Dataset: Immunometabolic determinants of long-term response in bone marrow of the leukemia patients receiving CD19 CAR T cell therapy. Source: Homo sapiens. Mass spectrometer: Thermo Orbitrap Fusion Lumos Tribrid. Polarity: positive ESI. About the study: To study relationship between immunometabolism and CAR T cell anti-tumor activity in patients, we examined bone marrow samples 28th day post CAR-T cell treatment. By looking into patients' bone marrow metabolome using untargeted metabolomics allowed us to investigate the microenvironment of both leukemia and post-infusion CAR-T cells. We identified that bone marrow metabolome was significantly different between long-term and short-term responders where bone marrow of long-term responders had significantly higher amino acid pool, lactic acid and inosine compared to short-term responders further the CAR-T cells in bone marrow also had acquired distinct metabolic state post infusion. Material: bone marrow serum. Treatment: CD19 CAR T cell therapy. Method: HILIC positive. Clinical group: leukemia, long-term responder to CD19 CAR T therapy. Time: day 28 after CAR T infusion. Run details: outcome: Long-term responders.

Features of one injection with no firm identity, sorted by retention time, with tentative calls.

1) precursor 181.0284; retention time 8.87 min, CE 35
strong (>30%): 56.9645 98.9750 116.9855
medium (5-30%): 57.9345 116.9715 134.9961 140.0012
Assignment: Reads as inorganic or metal-containing ion.

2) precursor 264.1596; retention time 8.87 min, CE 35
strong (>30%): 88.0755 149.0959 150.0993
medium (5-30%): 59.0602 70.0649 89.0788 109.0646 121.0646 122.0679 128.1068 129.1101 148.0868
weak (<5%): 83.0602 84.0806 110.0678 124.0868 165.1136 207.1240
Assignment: Likely formula C15H21NO3 ([M+H]+, ion C15H22NO3+). Much of the strong signal is not assigned to this ion.

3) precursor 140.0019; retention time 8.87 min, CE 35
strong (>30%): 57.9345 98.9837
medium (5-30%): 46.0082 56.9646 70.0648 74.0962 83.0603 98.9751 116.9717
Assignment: Reads as inorganic or metal-containing ion.

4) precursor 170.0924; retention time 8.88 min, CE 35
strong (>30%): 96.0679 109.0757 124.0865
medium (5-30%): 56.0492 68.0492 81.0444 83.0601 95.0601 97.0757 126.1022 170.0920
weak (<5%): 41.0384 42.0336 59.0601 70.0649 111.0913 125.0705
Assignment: Tentatively 3-methylhistidine, Cn1cncc1CC(N)C(=O)O (C7H11N3O2, [M+H]+).
Fragment ions: 42.0336: C2H4N+; 56.0492: C3H6N+; 59.0601: C2H7N2+; 68.0492: C4H6N+; 70.0649: C4H8N+; 81.0444: C4H5N2+; 83.0601: C4H7N2+; 95.0601: C5H7N2+; 97.0757: C5H9N2+; 109.0757: C6H9N2+; 111.0913: C6H11N2+; 124.0865: C6H10N3+; 126.1022: C6H12N3+; 170.0920: precursor
Possible structures for C7H11N3O2 [M+H]+ (probability): 3-methylhistidine, Cn1cncc1CC(N)C(=O)O (57%); 1-Methyl-L-histidine, Cn1cnc(CC(N)C(=O)O)c1 (19%); other (24%)

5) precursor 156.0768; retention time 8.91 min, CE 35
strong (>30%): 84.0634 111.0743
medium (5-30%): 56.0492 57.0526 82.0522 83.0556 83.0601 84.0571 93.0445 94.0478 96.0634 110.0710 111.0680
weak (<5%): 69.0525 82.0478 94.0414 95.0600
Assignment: Ion formula C6H10N3O2+; adduct and structure open. Much of the strong signal is not assigned to this ion.

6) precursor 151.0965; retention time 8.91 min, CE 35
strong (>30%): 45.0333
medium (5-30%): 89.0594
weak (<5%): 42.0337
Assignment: [M+H]+ of C6H14O4, probably Triethylene glycol, OCCOCCOCCO. Likely class: Organooxygen compounds.
Fragment ions: 45.0333: C2H5O+; 89.0594: C4H9O2+ (*CCOCCO)
Possible structures for C6H14O4 [M+H]+ (probability): Triethylene glycol, OCCOCCOCCO (77%); other (23%)

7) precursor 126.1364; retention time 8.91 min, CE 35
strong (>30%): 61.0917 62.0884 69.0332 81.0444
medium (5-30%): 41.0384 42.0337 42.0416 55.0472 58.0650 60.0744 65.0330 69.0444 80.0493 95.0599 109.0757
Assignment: No annotation.

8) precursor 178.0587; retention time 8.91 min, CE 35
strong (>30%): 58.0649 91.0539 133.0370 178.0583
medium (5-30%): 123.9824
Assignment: Ion formula C6H9N3NaO2+; adduct and structure open. This scan alone may not settle the call.

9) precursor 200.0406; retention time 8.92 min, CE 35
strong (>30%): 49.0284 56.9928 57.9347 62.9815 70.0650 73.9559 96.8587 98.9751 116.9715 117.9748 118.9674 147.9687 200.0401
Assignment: Reads as inorganic or metal-containing ion.

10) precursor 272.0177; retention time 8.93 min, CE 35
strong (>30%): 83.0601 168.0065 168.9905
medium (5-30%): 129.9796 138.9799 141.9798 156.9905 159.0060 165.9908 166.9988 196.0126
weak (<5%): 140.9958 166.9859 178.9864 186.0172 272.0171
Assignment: No annotation.

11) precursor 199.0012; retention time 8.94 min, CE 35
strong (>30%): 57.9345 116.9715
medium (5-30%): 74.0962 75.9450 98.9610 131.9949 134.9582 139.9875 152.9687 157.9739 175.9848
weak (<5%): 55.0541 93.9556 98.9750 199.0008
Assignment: Reads as inorganic or metal-containing ion.

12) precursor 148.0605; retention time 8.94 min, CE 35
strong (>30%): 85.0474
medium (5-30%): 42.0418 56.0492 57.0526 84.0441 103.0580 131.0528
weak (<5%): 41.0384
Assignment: Ion formula C5H10NO4+; adduct and structure open. Much of the strong signal is not assigned to this ion.

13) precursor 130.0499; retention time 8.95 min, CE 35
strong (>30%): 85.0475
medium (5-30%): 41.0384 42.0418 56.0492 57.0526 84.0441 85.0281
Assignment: Ion formula C5H8NO3+; adduct and structure open. Much of the strong signal is not assigned to this ion.

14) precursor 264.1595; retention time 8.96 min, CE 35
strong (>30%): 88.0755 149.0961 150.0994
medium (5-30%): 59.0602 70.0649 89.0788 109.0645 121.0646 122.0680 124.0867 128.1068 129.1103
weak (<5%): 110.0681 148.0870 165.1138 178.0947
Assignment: Likely formula C15H21NO3 ([M+H]+, ion C15H22NO3+). Much of the strong signal is not assigned to this ion.

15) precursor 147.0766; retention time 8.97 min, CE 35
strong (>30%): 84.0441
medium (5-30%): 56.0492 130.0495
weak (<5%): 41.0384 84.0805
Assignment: Tentatively Glutamine, NC(=O)CCC(N)C(=O)O (C5H10N2O3, [M+H]+).
Fragment ions: 41.0384: C3H5+; 56.0492: C3H6N+; 84.0441: C4H6NO+; 130.0495: C5H8NO3+
Possible structures for C5H10N2O3 [M+H]+ (probability): Glutamine, NC(=O)CCC(N)C(=O)O (67%); other (33%)

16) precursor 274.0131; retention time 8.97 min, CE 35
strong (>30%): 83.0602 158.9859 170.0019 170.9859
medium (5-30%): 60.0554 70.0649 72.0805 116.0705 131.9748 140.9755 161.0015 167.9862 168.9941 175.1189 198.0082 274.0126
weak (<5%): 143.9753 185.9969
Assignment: Small ions: 83.0602 C4H7N2+, 72.0805 C4H10N+, 70.0649 C4H8N+.

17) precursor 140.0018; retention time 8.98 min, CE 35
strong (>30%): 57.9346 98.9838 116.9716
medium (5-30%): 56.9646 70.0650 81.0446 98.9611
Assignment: Reads as inorganic or metal-containing ion.

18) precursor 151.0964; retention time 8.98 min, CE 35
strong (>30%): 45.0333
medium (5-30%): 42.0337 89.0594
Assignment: [M+H]+ of C6H14O4, probably Triethylene glycol, OCCOCCOCCO. Likely class: Organooxygen compounds.
Fragment ions: 45.0333: C2H5O+; 89.0594: C4H9O2+ (*CCOCCO)
Possible structures for C6H14O4 [M+H]+ (probability): Triethylene glycol, OCCOCCOCCO (77%); other (23%)

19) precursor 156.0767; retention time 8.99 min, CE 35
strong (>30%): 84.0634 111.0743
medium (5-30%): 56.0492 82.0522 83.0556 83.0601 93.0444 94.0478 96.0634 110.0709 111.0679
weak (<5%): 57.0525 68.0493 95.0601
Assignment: Ion formula C6H10N3O2+; adduct and structure open. Much of the strong signal is not assigned to this ion.

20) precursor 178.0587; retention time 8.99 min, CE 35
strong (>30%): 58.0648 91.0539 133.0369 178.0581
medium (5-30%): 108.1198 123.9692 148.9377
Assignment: Ion formula C6H9N3NaO2+; adduct and structure open. This scan alone may not settle the call.

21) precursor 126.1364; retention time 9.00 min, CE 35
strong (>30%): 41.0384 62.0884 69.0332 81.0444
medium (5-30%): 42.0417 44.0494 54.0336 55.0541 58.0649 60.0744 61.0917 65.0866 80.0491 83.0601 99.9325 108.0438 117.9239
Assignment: Unknown.

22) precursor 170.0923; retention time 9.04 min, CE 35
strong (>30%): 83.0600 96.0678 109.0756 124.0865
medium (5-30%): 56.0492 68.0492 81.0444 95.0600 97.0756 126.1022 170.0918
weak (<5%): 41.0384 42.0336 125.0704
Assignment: [M+H]+ of C7H11N3O2, probably 1-Methyl-L-histidine, Cn1cnc(CC(N)C(=O)O)c1.
Fragment ions: 42.0336: C2H4N+; 56.0492: C3H6N+; 68.0492: C4H6N+; 81.0444: C4H5N2+ (*c1cn(C)cn1); 83.0600: C4H7N2+ (*c1cn(C)cn1); 95.0600: C5H7N2+ (*Cc1cn(C)cn1); 97.0756: C5H9N2+ (*Cc1cn(C)cn1); 109.0756: C6H9N2+; 124.0865: C6H10N3+; 126.1022: C6H12N3+; 170.0918: precursor
Possible structures for C7H11N3O2 [M+H]+ (probability): 1-Methyl-L-histidine, Cn1cnc(CC(N)C(=O)O)c1 (88%); other (12%)

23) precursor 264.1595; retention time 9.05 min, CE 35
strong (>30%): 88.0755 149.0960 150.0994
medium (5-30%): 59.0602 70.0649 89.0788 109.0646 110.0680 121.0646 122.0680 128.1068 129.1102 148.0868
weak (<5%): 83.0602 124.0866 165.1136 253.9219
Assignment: Likely formula C15H21NO3 ([M+H]+, ion C15H22NO3+).
Fragment ions: 70.0649: C4H8N+; 88.0755: C4H10NO+; 109.0646: C7H9O+; 121.0646: C8H9O+; 128.1068: C7H14NO+; 149.0960: C10H13O+
Possible structures for C15H21NO3 [M+H]+ (probability): 1-(4-methoxyphenyl)-2-methyl-2-morpholin-4-ylpropan-1-one, COc1ccc(C(=O)C(C)(C)N2CCOCC2)cc1 (27%); 1-(3-methoxyphenyl)-2-methyl-2-morpholin-4-ylpropan-1-one, COc1cccc(C(=O)C(C)(C)N2CCOCC2)c1 (5%); 2-(4-methoxyphenyl)-2-methyl-1-morpholin-4-ylpropan-1-one, COc1ccc(C(C)(C)C(=O)N2CCOCC2)cc1 (4%); other (64%)

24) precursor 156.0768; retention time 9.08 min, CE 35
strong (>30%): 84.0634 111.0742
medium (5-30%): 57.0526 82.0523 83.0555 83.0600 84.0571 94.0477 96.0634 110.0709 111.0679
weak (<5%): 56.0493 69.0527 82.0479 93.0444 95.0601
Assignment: Ion formula C6H10N3O2+; adduct and structure open. Much of the strong signal is not assigned to this ion.

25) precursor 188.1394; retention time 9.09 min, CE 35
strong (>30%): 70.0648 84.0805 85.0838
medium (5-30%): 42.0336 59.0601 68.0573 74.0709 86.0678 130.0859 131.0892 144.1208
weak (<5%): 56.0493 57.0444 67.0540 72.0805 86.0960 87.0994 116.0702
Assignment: Ion formula C8H18N3O2+; adduct and structure open. Likely class: Carboxylic acids and derivatives.
Fragment ions: 42.0336: C2H4N+; 56.0493: C3H6N+; 57.0444: C2H5N2+; 59.0601: C2H7N2+; 70.0648: C4H8N+; 72.0805: C4H10N+; 84.0805: C5H10N+; 116.0702: C5H10NO2+; 130.0859: C6H12NO2+
